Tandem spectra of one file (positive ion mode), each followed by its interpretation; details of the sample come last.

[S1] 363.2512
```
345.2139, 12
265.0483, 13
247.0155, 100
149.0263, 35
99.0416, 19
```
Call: Ion formula C22H35O4+; adduct and structure open. This scan alone may not settle the call. Much of the strong signal is not assigned to this ion. Retention time: 27.1 min.

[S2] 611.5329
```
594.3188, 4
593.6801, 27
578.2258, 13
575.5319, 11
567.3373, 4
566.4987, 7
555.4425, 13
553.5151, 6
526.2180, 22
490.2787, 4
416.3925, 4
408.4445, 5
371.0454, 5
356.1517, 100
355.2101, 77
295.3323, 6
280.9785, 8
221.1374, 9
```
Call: Reads as siloxane background ion. This scan alone may not settle the call. Retention time: 27.1 min.

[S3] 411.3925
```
411.3940, 3 <C25H51N2O2+ (precursor)>
313.3206, 100 <C19H41N2O+ loss of C6H10O>
282.2421, 90 <C17H32NO2+>
184.1690, 30 <C11H22NO+>
172.1691, 11 <C10H22NO+>
154.1585, 3
142.1586, 24 <C9H20N+>
```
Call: Likely formula C25H50N2O2 ([M+H]+, ion C25H51N2O2+). Likely class: Fatty Acyls. Retention time: 26.3 min.

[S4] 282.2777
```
282.2784, 100 <C18H36NO+ (precursor)>
265.2519, 34 <C18H33O+ loss of NH3>
247.2412, 39 <C18H31+ loss of H2O + NH3>
177.1633, 6
163.1477, 8
149.1321, 12 <C11H17+>
142.1222, 7 <C8H16NO+>
135.1165, 14 <C10H15+>
128.1066, 10 <C7H14NO+>
125.0957, 6 <C8H13O+>
121.1009, 9 <C9H13+>
114.0911, 13 <C6H12NO+>
111.1166, 11 <C8H15+>
111.0802, 6 <C7H11O+>
109.1009, 10 <C8H13+>
100.0755, 7 <C5H10NO+>
97.1010, 16 <C7H13+>
95.0854, 11 <C7H11+>
```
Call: Tentatively the lipid FA 18:1 amide (C18H35NO, [M+H]+). Retention time: 27.4 min.

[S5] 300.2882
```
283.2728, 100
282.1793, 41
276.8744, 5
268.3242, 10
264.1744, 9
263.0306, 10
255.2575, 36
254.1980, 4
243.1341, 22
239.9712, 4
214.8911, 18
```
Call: Ion formula C18H38NO2+; adduct and structure open. Much of the strong signal is not assigned to this ion. Retention time: 27.7 min.

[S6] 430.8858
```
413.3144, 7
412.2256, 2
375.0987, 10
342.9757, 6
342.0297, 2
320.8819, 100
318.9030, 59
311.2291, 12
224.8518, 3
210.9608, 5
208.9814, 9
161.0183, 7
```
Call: Reads as inorganic or metal-containing ion. This scan alone may not settle the call. Retention time: 26.7 min.

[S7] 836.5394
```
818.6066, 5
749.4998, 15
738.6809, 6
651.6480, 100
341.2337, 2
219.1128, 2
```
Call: Ion formula C46H79NO10P+; adduct and structure open. This scan alone may not settle the call. Much of the strong signal is not assigned to this ion. Retention time: 27.9 min.

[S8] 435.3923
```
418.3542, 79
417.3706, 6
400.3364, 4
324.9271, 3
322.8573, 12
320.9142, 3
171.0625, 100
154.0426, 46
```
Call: Ion formula probably C27H51N2O2+. This scan alone may not settle the call. Retention time: 25.4 min.

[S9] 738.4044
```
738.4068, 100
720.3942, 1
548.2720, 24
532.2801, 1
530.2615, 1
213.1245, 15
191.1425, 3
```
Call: No confident formula. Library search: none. Retention time: 28.0 min.

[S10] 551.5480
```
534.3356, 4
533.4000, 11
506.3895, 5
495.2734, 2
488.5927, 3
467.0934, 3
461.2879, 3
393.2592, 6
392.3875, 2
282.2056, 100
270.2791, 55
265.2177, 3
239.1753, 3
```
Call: Ion formula probably C35H71N2O2+. This scan alone may not settle the call. Much of the strong signal is not assigned to this ion. Retention time: 25.9 min.

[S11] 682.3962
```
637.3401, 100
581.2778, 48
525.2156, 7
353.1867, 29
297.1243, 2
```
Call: Losses from the precursor: C2H7N to 637.3401. No confident formula. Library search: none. Retention time: 26.0 min.

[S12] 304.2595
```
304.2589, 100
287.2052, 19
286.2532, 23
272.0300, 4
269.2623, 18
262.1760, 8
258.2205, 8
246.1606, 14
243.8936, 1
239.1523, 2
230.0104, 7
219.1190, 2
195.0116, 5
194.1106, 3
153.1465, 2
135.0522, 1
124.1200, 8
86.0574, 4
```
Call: Ion formula C18H35NNaO+; adduct and structure open. This ion alone may not settle the call. Retention time: 26.8 min.

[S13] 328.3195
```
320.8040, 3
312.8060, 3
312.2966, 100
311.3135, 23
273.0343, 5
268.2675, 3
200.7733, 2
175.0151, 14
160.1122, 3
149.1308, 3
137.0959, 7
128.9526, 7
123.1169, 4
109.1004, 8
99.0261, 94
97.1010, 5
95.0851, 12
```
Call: Ion formula probably C20H42NO2+. Much of the strong signal is not assigned to this ion. Retention time: 27.4 min.

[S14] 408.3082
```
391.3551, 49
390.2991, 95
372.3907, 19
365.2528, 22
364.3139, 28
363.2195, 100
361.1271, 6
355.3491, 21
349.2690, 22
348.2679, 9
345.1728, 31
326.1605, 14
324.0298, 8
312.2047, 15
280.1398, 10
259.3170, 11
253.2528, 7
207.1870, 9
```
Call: Ion formula probably C24H42NO4+. Retention time: 26.0 min.

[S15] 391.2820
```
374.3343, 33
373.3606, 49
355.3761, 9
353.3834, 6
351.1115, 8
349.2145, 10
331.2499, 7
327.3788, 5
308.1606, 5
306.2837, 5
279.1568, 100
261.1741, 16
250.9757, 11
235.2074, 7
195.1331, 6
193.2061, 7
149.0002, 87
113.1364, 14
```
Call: Ion formula probably C24H39O4+. Retention time: 25.5 min.

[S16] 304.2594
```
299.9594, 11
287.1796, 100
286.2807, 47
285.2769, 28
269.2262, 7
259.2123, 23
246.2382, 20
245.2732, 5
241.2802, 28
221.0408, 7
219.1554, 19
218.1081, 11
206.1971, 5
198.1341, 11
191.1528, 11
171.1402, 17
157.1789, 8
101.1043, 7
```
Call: Ion formula C18H35NNaO+; adduct and structure open. This ion alone may not settle the call. Retention time: 25.7 min.

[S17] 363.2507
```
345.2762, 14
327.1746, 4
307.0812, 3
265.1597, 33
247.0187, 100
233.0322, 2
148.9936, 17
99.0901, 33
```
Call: Ion formula C22H35O4+; adduct and structure open. This scan alone may not settle the call. Much of the strong signal is not assigned to this ion. Retention time: 25.9 min.

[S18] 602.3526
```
384.1562, 100 <C23H23NNaO3+>
241.1559, 6 <C15H22NaO+>
219.1088, 4
165.9524, 27
```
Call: [M+Na]+ of C34H49N3O5, probably Cn1c(=O)n(Cc2cc(C(C)(C)C)c(O)c(C(C)(C)C)c2)c(=O)n(Cc2cc(C(C)(C)C)c(O)c(C(C)(C)C)c2)c1=O. Likely class: Benzene and substituted derivatives. This scan alone may not settle the call. Retention time: 25.1 min.
Ranked candidates for C34H49N3O5 [M+Na]+: 0.73 Cn1c(=O)n(Cc2cc(C(C)(C)C)c(O)c(C(C)(C)C)c2)c(=O)n(Cc2cc(C(C)(C)C)c(O)c(C(C)(C)C)c2)c1=O; 0.27 something else

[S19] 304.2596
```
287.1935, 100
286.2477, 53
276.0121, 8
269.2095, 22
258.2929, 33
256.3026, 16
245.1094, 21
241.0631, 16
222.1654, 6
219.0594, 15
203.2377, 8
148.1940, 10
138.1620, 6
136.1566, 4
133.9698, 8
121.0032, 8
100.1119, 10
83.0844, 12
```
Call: Ion formula C18H35NNaO+; adduct and structure open. This ion alone may not settle the call. Retention time: 27.8 min.

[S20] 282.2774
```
282.2783, 100 <C18H36NO+ (precursor)>
265.2518, 32 <C18H33O+ loss of NH3>
247.2412, 36 <C18H31+ loss of H2O + NH3>
177.1633, 6
163.1476, 7
149.1321, 11 <C11H17+>
142.1221, 7 <C8H16NO+>
135.1164, 13 <C10H15+>
128.1066, 9 <C7H14NO+>
123.1165, 5 <C9H15+>
121.1008, 8 <C9H13+>
114.0910, 11 <C6H12NO+>
111.1166, 11 <C8H15+>
111.0802, 5 <C7H11O+>
109.1009, 9 <C8H13+>
100.0755, 6 <C5H10NO+>
97.1010, 15 <C7H13+>
95.0853, 11 <C7H11+>
```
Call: Tentatively the lipid FA 18:1 amide (C18H35NO, [M+H]+). Retention time: 25.3 min.

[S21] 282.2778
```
282.2783, 100 <C18H36NO+ (precursor)>
265.2518, 33 <C18H33O+ loss of NH3>
247.2412, 37 <C18H31+ loss of H2O + NH3>
177.1633, 6
163.1476, 8
149.1320, 11 <C11H17+>
142.1221, 6 <C8H16NO+>
135.1164, 13 <C10H15+>
128.1066, 9 <C7H14NO+>
123.1165, 6 <C9H15+>
121.1008, 8 <C9H13+>
114.0910, 12 <C6H12NO+>
111.1166, 11 <C8H15+>
111.0802, 6 <C7H11O+>
109.1009, 9 <C8H13+>
100.0755, 7 <C5H10NO+>
97.1010, 16 <C7H13+>
95.0853, 11 <C7H11+>
```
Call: Tentatively the lipid FA 18:1 amide (C18H35NO, [M+H]+). Retention time: 26.3 min.

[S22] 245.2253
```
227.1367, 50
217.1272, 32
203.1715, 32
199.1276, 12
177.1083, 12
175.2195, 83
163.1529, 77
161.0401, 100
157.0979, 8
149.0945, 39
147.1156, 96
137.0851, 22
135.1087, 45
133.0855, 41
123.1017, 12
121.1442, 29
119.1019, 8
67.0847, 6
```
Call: Ion formula C18H29+; adduct and structure open. This scan alone may not settle the call. Much of the strong signal is not assigned to this ion. Retention time: 25.6 min.

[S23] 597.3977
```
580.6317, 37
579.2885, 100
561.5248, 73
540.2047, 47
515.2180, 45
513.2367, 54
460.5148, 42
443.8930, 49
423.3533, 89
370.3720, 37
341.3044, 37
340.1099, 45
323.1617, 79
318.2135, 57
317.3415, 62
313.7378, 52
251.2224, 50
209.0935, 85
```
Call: Ion formula C34H53N4O5+; adduct and structure open. This ion alone may not settle the call. Retention time: 25.1 min.

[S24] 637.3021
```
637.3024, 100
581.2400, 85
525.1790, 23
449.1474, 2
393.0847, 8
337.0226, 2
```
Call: Losses from the precursor: C4H8 to 581.2400. Tentative formulas, best first: C29H49O15+ 0.81. If right, neutral C29H48O15, [M+H]+. Assuming C29H49O15+: peaks explained: 581.2400 C25H41O15+, 525.1790 C21H33O15+, 393.0847 C11H21O15+. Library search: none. Retention time: 27.3 min.

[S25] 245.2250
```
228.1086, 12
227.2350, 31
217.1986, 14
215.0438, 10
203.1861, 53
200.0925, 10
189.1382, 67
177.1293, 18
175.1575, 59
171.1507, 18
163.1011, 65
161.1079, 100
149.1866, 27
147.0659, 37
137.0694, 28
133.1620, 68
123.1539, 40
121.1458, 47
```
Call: Ion formula C18H29+; adduct and structure open. This scan alone may not settle the call. Much of the strong signal is not assigned to this ion. Retention time: 26.6 min.

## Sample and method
Organism: Mus musculus
Acquired on: LTQ Orbitrap Velos
Extract: MPLEx chloroform/methanol, lipid phase
Time: 4 days
Strain: C57BL/6J
Treatment: mock (PBS)
Material: brain cortex
Method: LC-MS/MS lipidomics, positive mode, C18 150 mm
Title: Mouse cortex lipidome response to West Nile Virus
